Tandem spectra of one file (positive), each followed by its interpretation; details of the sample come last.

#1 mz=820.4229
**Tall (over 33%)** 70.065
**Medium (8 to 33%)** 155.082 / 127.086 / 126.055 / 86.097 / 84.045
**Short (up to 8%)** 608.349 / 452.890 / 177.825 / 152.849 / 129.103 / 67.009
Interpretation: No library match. Formula: undetermined. Low-mass fragments fit 155.082 C7H11N2O2+, 129.103 C6H13N2O+, 126.055 C6H8NO2+, 86.097 C5H12N+, 84.045 C4H6NO+, 70.065 C4H8N+. Possible markers: 70.065 (proline immonium). Retention 2.9 min.

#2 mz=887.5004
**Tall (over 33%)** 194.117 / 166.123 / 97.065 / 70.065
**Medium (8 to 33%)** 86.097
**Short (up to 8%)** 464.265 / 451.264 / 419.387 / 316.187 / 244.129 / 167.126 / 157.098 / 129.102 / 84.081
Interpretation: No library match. Formula: undetermined. Low-mass fragments fit 166.123 C10H16NO+, 97.065 C6H9O+, 86.097 C5H12N+, 70.065 C4H8N+. Possible markers: 70.065 (proline immonium). Retention 3.0 min.

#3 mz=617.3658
**Tall (over 33%)** 407.229 [C20H31N4O5+] / 213.124 [C10H17N2O3+] / 70.065 [C4H8N+]
**Medium (8 to 33%)** 310.177 [C15H24N3O4+] / 195.113 [C10H15N2O2+] / 183.149 [C10H19N2O+] / 129.103 [C6H13N2O+] / 126.055 [C6H8NO2+] / 116.071 [C5H10NO2+] / 98.060 [C5H8NO+] / 86.096 [C5H12N+]
**Short (up to 8%)** 211.144 [C11H19N2O2+] / 120.081 [C8H10N+] / 72.081 [C4H10N+]
Interpretation: C31H49N6O7+; most likely C31H48N6O7 as [M+H]+. No structure assigned. Confidence 0.75. Retention 3.0 min.
Candidates for C31H48N6O7 [M+H]+, with the chance of each: CC(C)CC(N)C(=O)N1CCCC1C(=O)N1CCCC1C(=O)N1CCCC1C(=O)N1CCCC1C(=O)N1CCCC1C(=O)O: 16% | CCC(C)C(N)C(=O)N1CCCC1C(=O)N1CCCC1C(=O)N1CCCC1C(=O)N1CCCC1C(=O)N1CCCC1C(=O)O (in silico): 9% | CCC(C)C(N)C(=O)N1CCCC1C(=O)N1CCCC1C(=O)NC(CCCCN)C(=O)NC(Cc1ccc(O)cc1)C(=O)O: 4% | not listed: 71%

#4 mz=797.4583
**Tall (over 33%)** 407.228 / 310.176 [C15H24N3O4+] / 213.123 [C10H17N2O3+] / 126.055 [C6H8NO2+] / 70.065 [C4H8N+]
**Medium (8 to 33%)** 195.113 [C10H15N2O2+] / 169.133 [C9H17N2O+] / 167.118 [C9H15N2O+] / 116.070 [C5H10NO2+] / 98.060 [C5H8NO+] / 86.096 [C5H12N+] / 72.081 [C4H10N+]
**Short (up to 8%)** 197.129 [C10H17N2O2+] / 84.044 [C4H6NO+]
Interpretation: C40H61N8O9+; most likely C40H60N8O9 as [M+H]+. No structure assigned. Class: Carboxylic acids and derivatives. Confidence 0.83. Retention 3.1 min.

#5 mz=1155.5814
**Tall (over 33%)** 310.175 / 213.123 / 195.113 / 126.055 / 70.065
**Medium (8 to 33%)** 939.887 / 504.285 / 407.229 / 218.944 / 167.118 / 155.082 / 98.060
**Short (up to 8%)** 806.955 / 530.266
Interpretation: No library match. Formula: undetermined. Low-mass fragments fit 167.118 C9H15N2O+, 155.082 C7H11N2O2+, 126.055 C6H8NO2+, 98.060 C5H8NO+, 70.065 C4H8N+. Possible markers: 70.065 (proline immonium). Retention 3.1 min.

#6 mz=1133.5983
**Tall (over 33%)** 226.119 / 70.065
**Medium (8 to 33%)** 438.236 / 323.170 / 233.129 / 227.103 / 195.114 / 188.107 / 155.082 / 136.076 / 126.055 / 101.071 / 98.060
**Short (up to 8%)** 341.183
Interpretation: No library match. Formula: undetermined. Low-mass fragments fit 155.082 C7H11N2O2+, 136.076 C8H10NO+, 126.055 C6H8NO2+, 101.071 C4H9N2O+, 98.060 C5H8NO+, 70.065 C4H8N+. Possible markers: 136.076 (tyrosine immonium), 70.065 (proline immonium). Retention 3.1 min.

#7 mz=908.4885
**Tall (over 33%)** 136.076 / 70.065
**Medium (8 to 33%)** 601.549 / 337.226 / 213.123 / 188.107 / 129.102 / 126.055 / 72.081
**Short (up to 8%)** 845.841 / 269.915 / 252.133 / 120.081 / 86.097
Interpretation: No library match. Formula: undetermined. Low-mass fragments fit 136.076 C8H10NO+, 129.102 C6H13N2O+, 126.055 C6H8NO2+, 120.081 C8H10N+, 86.097 C5H12N+, 72.081 C4H10N+, 70.065 C4H8N+. Possible markers: 136.076 (tyrosine immonium), 70.065 (proline immonium). Retention 3.2 min.

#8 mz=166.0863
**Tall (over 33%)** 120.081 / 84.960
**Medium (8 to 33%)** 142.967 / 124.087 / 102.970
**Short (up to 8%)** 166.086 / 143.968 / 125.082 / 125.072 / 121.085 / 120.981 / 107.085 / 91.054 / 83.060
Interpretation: Likely Phenylalanine, NC(Cc1ccccc1)C(=O)O (C9H11NO2, [M+H]+). Much of the strong signal is not assigned to this ion. Retention 3.2 min.

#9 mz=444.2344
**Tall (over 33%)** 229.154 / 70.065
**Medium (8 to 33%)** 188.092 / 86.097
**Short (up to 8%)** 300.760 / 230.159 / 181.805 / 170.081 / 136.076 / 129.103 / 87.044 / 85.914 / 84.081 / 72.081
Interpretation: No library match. Ranked ion formulas (unconfirmed): C20H34N3O8+, score 0.32. Low-mass fragments fit 87.044 C4H7O2+, 86.097 C5H12N+, 72.081 C4H10N+, 70.065 C4H8N+. Possible markers: 86.097 (leucine or isoleucine immonium), 70.065 (proline immonium). Retention 3.2 min.

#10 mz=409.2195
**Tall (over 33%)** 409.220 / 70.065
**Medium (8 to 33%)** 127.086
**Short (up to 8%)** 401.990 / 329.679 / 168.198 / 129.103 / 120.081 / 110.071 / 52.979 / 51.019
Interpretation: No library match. Ranked ion formulas (unconfirmed): C18H29N6O5+, score 0.15. Low-mass fragments fit 129.103 C6H13N2O+, 127.086 C6H11N2O+, 120.081 C8H10N+, 110.071 C5H8N3+, 70.065 C4H8N+. Possible markers: 70.065 (proline immonium). Retention 3.4 min.

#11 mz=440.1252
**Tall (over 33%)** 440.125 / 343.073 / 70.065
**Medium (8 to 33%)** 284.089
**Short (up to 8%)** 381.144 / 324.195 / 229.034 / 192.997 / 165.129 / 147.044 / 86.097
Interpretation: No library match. Formula: undetermined. Low-mass fragments fit 86.097 C5H12N+, 70.065 C4H8N+. Possible markers: 70.065 (proline immonium). Retention 3.5 min.

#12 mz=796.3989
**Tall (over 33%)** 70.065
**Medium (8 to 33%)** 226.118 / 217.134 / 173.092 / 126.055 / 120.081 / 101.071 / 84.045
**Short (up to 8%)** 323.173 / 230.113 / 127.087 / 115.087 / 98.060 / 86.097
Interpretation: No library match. Formula: undetermined. Low-mass fragments fit 173.092 C7H13N2O3+, 127.087 C6H11N2O+, 120.081 C8H10N+, 115.087 C5H11N2O+, 101.071 C4H9N2O+, 98.060 C5H8NO+, 86.097 C5H12N+, 84.045 C4H6NO+, 70.065 C4H8N+. Possible markers: 84.045 (glutamate or glutamine fragment), 70.065 (proline immonium). Retention 3.5 min.

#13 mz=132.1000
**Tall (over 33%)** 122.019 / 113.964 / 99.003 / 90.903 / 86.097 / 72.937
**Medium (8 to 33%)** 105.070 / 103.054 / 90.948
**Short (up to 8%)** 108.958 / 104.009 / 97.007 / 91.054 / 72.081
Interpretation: C6H14NO2+; most likely C6H13NO2 as [M+H]+. No structure assigned. Much of the strong signal is not assigned to this ion. Retention 3.7 min.

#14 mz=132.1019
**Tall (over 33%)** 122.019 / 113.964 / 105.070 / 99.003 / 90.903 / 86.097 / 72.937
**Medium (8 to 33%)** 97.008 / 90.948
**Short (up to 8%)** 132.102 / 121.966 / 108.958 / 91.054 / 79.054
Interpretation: The ion is C6H14NO2+. Much of the strong signal is not assigned to this ion. Retention 4.2 min.

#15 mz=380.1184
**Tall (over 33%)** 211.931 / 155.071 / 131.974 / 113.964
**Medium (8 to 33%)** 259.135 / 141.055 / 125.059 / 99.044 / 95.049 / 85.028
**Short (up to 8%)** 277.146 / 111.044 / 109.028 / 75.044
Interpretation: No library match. Formula: undetermined. Low-mass fragments fit 155.071 C8H11O3+, 141.055 C7H9O3+, 111.044 C6H7O2+, 99.044 C5H7O2+, 95.049 C6H7O+, 85.028 C4H5O2+, 75.044 C3H7O2+. Retention 5.6 min.

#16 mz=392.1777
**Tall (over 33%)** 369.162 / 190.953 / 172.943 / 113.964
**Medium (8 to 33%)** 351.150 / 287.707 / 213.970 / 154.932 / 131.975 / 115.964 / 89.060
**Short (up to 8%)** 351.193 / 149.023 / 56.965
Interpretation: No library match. Formula: undetermined. Low-mass fragments fit 89.060 C4H9O2+. Possible markers: 89.060 (polyethylene glycol unit). Retention 6.5 min.

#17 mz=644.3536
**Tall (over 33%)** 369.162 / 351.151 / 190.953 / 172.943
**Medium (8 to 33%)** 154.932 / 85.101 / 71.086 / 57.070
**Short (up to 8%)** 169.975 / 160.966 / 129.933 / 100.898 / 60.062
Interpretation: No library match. Formula: undetermined. Low-mass fragments fit 85.101 C6H13+, 71.086 C5H11+, 57.070 C4H9+. Retention 6.5 min.

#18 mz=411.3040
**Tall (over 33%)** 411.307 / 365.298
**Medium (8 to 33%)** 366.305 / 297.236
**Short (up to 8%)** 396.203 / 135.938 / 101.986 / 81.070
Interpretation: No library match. Ranked ion formulas (unconfirmed): C23H43N2O2S+, score 0.12. Precursor loses CH2O2 to 365.298. Low-mass fragments fit 81.070 C6H9+. Retention 8.1 min.

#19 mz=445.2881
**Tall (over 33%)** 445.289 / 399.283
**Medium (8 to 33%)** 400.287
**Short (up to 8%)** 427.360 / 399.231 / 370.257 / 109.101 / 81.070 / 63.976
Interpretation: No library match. Ranked ion formulas (unconfirmed): C26H41N2O2S+, score 0.34. Precursor loses CH2O2 to 399.283. Retention 8.1 min.

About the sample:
Source: Homo sapiens
Acquired on: Q Exactive
Preparation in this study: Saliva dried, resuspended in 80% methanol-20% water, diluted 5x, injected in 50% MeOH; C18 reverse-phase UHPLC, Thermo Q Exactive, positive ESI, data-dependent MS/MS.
Sample: time: waking; extract: 80% methanol; material: saliva
Dataset: SEED - Saliva Dataset
